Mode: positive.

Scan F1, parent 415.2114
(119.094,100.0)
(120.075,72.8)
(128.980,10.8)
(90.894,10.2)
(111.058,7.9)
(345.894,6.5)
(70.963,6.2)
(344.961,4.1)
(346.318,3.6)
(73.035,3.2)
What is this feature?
Ion formula probably C24H31O6+. A better scan would help confirm this. Some main peaks are unassigned, so the spectrum may be mixed. Eluted at 3.4 min.

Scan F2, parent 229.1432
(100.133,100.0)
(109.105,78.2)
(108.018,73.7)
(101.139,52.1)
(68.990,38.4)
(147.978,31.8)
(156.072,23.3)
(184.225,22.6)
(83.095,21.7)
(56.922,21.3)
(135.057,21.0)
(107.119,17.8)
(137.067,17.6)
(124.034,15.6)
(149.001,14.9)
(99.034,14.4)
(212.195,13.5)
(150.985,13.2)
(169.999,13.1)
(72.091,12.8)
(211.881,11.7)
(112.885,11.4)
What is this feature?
Ion formula probably C12H21O4+. Another ion of the same compound would help confirm this. Some main peaks are unassigned, so the spectrum may be mixed. Eluted at 3.4 min.

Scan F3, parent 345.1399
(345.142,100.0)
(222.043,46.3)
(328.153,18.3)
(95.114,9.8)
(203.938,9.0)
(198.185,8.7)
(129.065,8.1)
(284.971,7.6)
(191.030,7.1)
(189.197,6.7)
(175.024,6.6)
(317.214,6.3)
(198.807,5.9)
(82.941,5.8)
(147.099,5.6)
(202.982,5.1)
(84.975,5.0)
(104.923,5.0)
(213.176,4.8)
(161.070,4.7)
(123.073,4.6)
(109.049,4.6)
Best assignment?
No formula scored well. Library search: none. Eluted at 3.4 min.

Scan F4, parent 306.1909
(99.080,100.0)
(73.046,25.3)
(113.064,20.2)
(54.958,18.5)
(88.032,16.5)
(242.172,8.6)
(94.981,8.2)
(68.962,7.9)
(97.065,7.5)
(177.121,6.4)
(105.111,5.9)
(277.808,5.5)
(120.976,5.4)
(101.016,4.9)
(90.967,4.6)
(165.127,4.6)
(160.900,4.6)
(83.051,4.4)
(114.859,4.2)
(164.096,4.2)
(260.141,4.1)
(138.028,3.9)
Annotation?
Ion formula probably C14H28NO6+. (p = 0.81). Eluted at 3.4 min.
Fragment ions: 97.065 C6H9O+; 99.080 C6H11O+; 120.976 C2HO6+; 165.127 C11H17O+

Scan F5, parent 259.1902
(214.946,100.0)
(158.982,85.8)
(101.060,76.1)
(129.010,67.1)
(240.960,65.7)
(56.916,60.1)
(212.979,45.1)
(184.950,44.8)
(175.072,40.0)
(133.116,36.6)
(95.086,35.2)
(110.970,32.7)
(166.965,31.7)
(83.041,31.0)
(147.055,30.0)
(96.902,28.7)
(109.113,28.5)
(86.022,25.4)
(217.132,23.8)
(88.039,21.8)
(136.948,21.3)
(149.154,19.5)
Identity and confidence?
Ion formula probably C14H27O4+. Some main peaks are unassigned, so the spectrum may be mixed. Eluted at 3.4 min.

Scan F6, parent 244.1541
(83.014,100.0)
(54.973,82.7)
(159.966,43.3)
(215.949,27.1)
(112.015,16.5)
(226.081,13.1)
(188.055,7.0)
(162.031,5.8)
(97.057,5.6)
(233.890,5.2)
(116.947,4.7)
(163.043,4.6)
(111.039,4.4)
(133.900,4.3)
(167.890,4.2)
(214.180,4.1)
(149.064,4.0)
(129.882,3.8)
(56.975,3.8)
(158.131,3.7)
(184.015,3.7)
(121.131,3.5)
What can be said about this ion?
The ion is C12H22NO4+. A better scan would help confirm this. Some main peaks are unassigned, so the spectrum may be mixed. Eluted at 3.4 min.

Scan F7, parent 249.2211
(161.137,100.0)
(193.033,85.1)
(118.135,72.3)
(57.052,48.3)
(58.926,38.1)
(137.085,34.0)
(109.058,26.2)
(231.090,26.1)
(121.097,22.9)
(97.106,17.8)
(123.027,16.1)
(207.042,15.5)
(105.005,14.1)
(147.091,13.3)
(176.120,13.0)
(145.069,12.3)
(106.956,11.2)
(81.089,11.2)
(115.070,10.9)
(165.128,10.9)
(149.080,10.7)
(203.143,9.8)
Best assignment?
No formula scored well. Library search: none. Eluted at 3.4 min.

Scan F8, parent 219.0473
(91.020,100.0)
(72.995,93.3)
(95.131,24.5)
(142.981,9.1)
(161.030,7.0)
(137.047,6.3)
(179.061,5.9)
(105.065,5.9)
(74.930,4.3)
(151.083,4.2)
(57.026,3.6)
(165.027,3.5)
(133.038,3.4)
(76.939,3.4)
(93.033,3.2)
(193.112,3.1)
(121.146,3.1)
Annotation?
Ion formula probably C12H11O2S+. Another ion of the same compound would help confirm this. Some main peaks are unassigned, so the spectrum may be mixed. Eluted at 3.4 min.

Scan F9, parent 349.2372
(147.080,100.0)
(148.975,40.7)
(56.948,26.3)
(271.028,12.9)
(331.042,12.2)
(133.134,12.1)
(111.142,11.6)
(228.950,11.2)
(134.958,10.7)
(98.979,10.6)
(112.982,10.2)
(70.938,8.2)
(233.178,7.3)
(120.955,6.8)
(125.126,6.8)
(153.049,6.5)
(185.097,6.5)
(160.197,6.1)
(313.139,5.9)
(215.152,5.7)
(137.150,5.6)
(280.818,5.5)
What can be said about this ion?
The ion is C21H33O4+. Eluted at 3.5 min.

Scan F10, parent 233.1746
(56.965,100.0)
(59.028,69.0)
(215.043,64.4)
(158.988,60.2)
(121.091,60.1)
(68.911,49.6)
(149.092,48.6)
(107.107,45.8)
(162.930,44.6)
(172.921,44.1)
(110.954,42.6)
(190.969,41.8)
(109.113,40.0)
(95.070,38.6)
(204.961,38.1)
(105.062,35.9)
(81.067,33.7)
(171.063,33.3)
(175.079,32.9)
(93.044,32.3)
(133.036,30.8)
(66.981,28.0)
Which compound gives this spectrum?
No formula scored well. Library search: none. Eluted at 3.4 min.

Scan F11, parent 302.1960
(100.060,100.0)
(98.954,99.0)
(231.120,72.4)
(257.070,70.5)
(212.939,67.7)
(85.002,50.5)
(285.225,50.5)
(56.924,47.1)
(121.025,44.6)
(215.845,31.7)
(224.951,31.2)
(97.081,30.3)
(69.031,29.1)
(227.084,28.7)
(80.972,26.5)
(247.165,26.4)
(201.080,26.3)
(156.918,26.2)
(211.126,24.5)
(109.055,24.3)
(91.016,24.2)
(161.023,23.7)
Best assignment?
Ion formula probably C15H28NO5+. A better scan would help confirm this. Some main peaks are unassigned, so the spectrum may be mixed. Eluted at 3.4 min.

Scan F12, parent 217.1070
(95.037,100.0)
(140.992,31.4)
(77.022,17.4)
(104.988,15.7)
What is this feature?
Ion formula probably C10H17O5+. Another ion of the same compound would help confirm this. Some main peaks are unassigned, so the spectrum may be mixed. Eluted at 3.4 min.

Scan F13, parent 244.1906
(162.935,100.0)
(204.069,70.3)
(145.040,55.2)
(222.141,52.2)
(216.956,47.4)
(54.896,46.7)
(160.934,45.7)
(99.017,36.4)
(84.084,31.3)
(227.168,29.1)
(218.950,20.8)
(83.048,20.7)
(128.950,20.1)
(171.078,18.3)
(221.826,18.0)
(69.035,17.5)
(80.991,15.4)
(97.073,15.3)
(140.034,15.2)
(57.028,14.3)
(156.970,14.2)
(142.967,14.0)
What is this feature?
Ion formula probably C13H26NO3+. Some main peaks are unassigned, so the spectrum may be mixed. Eluted at 3.4 min.

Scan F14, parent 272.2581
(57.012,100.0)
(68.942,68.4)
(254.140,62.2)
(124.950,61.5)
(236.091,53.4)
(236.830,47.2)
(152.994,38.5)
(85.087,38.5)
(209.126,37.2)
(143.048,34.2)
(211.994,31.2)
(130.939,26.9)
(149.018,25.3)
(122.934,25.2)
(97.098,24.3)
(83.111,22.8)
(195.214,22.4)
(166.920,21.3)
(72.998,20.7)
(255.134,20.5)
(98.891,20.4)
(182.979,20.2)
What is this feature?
Ion formula probably C16H34NO2+. Some main peaks are unassigned, so the spectrum may be mixed. Eluted at 3.4 min.

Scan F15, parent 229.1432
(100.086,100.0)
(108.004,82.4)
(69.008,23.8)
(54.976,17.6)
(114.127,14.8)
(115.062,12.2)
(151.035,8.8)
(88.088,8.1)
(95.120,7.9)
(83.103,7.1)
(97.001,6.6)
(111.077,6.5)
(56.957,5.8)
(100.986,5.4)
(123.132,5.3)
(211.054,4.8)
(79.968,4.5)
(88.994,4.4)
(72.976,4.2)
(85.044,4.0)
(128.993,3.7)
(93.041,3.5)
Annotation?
Ion formula probably C12H21O4+. Another ion of the same compound would help confirm this. Some main peaks are unassigned, so the spectrum may be mixed. Eluted at 3.4 min.

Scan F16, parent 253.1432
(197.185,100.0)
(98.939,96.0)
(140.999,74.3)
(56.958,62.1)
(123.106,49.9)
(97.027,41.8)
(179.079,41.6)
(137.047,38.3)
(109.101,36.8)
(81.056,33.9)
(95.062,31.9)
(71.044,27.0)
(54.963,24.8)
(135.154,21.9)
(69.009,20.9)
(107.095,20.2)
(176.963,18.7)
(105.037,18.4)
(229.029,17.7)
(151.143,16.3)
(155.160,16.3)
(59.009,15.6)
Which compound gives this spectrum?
No formula scored well. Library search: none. Eluted at 3.4 min.

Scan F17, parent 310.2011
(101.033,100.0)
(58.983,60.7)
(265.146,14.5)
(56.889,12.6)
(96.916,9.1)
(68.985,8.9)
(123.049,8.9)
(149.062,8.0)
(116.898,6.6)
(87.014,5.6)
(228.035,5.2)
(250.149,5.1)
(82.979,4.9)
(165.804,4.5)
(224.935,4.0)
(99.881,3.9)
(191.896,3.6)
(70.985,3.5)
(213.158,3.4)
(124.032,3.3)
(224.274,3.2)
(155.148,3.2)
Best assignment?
Ion formula probably C17H28NO4+. Some main peaks are unassigned, so the spectrum may be mixed. Eluted at 3.4 min.

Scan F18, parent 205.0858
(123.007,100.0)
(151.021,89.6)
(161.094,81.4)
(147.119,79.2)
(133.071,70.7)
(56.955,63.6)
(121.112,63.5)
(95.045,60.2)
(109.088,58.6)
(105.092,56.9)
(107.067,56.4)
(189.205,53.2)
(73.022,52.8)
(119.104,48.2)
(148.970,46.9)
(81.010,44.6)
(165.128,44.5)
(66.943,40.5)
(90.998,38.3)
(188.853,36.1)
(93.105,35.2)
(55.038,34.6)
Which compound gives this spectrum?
Ion formula probably C12H13O3+. Some main peaks are unassigned, so the spectrum may be mixed. Eluted at 3.4 min.

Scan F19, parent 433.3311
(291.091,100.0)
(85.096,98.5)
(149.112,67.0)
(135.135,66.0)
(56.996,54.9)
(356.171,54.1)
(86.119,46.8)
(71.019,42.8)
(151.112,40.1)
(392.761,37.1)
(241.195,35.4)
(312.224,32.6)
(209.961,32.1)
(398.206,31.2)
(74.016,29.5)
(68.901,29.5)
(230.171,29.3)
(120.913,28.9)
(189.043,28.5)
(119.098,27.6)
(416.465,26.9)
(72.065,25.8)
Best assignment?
Ion formula probably C27H45O4+. Some main peaks are unassigned, so the spectrum may be mixed. Eluted at 3.4 min.

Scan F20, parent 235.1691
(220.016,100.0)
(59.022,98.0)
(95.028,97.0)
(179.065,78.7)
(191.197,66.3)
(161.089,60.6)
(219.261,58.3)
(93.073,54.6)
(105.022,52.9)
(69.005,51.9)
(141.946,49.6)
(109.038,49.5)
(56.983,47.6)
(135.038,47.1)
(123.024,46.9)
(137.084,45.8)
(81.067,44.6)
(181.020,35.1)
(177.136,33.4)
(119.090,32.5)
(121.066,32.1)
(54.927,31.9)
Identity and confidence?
Ion formula probably C15H23O2+. Some main peaks are unassigned, so the spectrum may be mixed. Eluted at 3.4 min.

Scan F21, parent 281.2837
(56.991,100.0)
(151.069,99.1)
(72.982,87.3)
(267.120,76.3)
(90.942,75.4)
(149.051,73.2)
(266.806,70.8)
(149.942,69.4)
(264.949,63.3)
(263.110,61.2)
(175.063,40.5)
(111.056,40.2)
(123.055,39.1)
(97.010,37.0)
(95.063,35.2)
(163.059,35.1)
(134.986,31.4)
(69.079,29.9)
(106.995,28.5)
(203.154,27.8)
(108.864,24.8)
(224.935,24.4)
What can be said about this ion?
No formula scored well. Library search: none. Eluted at 3.4 min.

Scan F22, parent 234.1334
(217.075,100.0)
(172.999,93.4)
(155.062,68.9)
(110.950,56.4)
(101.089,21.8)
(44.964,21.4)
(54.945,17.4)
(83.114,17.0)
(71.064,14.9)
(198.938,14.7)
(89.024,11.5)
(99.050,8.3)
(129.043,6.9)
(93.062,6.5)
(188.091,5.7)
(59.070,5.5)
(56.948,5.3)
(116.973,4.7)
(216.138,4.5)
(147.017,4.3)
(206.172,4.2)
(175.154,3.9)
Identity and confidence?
Ion formula probably C10H20NO5+. A better scan would help confirm this. Some main peaks are unassigned, so the spectrum may be mixed. Eluted at 3.4 min.

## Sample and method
Organism or sample type: Homo sapiens
Mass spectrometer: Orbitrap Eclipse
Sample: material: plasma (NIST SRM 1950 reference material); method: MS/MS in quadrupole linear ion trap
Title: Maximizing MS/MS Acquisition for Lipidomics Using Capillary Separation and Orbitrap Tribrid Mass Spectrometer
Keywords: lipidomics, nanoLC, tribrid instrument
